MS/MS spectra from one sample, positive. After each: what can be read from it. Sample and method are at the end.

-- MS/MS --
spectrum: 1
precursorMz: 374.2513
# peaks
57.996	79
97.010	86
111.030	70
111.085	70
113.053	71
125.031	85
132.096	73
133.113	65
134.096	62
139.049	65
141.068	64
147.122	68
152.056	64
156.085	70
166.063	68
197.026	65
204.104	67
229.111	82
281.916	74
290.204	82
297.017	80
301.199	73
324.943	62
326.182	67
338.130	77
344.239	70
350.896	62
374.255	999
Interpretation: Ion C23H36NOS+, likely [M+H]+ of C23H35NOS; structure open. Eluted at 1.0 min.

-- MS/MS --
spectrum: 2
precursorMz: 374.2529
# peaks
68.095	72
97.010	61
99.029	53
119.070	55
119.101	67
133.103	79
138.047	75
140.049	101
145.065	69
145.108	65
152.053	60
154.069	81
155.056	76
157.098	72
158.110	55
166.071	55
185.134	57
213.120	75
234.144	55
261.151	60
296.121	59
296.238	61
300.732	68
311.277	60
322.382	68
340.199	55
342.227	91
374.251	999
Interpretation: Ion C23H36NOS+, likely [M+H]+ of C23H35NOS; structure open. Eluted at 2.6 min.

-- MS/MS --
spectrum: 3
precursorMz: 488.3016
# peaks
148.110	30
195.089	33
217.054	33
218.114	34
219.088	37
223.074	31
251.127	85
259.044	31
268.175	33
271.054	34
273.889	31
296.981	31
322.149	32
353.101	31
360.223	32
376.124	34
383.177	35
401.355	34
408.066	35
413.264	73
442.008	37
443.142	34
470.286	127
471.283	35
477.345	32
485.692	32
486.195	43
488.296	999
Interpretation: Tentative composition C26H43NNaO6+. A better scan would help confirm this. Eluted at 3.0 min.

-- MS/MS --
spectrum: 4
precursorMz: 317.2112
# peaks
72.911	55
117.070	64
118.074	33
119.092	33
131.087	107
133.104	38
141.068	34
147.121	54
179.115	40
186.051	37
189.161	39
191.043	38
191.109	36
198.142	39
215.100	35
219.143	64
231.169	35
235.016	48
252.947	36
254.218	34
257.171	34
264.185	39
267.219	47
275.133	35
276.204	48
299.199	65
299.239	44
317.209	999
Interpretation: Tentative composition C20H29O3+. Eluted at 5.7 min.

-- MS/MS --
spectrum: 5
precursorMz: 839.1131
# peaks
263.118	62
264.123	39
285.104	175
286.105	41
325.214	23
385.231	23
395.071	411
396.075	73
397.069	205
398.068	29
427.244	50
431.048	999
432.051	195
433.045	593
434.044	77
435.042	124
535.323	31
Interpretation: Tentative composition C34H46Cl6N4NaO2S2+. (p = 0.51). Eluted at 6.2 min.

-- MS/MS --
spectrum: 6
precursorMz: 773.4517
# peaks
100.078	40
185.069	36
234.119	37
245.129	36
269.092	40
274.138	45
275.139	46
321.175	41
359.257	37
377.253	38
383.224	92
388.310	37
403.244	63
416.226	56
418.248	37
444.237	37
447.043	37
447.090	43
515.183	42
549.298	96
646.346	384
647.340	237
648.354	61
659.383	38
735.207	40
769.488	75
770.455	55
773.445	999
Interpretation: Ion C42H62N4NaO8+, likely [M+Na]+ of C42H62N4O8; structure open. A better scan would help confirm this. (p = 0.88). Eluted at 7.0 min.
Possible structures for C42H62N4O8 [M+Na]+ (probability): C#CCCCC1OC(=O)C(C(C)CC)N(C)C(=O)C2CCCN2C(=O)C(Cc2ccccc2)OC(=O)C(C(C)CC)N(C)C(=O)C(C(C)C)NC(=O)C1C (in silico), p=18% | not listed, p=82%
Assigned peaks: 185.069 = C9H10N2NaO+ | 234.119 = C10H17N3NaO2+ | 447.090 = C20H16N4NaO7+ | 515.183 = C27H28N2NaO7+ | 773.445 = precursor

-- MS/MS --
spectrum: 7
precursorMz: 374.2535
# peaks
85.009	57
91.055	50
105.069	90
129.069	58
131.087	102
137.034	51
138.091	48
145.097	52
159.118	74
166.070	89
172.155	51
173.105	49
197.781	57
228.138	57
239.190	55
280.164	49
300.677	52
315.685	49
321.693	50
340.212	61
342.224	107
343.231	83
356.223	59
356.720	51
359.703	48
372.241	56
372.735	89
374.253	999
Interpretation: Ion C23H36NOS+, likely [M+H]+ of C23H35NOS; structure open. (p = 0.78). Eluted at 9.6 min.
Possible structures for C23H35NOS [M+H]+ (probability): Curacin A, C=CCC(CCC(C)=CC=CCCC=CC1CSC(C2CC2C)=N1)OC, p=47% | not listed, p=53%
Assigned peaks: 85.009 = C4H5S+ | 91.055 = C7H7+ | 105.069 = C8H9+ | 129.069 = C10H9+ | 131.087 = C10H11+ | 138.091 = C8H12NO+ | 159.118 = C12H15+ | 166.070 = C9H12NS+ | 228.138 = C15H18NO+ | 340.212 = C22H30NS+ loss of CH6O | 342.224 = C22H32NS+ loss of CH4O | 374.253 = precursor

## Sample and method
Organism: Cyanobacteria
Acquired on: maXis
Method: maXis instrument
Study: Cyanobacterial collection Plate31
